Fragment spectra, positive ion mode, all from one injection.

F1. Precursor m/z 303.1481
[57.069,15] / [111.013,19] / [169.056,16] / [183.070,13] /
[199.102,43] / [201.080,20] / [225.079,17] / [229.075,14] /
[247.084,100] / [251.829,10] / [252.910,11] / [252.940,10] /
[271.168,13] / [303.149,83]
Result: Neutral losses: C4H8 to 247.084. Elutes at 12.7 min.

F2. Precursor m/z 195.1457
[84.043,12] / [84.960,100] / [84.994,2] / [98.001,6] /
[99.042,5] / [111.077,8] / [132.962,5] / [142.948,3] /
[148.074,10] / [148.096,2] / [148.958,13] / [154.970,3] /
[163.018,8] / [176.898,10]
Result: Tentative composition C9H20N2NaO+. Another ion of the same compound would help confirm this. Much of the strong signal is not assigned to this ion. Elutes at 12.8 min.

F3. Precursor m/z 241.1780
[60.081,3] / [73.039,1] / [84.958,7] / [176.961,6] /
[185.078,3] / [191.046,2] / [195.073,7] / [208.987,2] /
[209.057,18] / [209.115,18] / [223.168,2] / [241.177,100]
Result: Neutral losses: H2O to 223.168. Elutes at 12.6 min.

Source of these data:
Instrument: 6545 Q-TOF LC/MS
Study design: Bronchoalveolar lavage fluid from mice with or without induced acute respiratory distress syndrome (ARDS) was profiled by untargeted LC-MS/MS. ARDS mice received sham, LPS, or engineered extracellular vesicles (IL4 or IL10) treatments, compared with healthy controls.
This injection: run type: blank
Dataset: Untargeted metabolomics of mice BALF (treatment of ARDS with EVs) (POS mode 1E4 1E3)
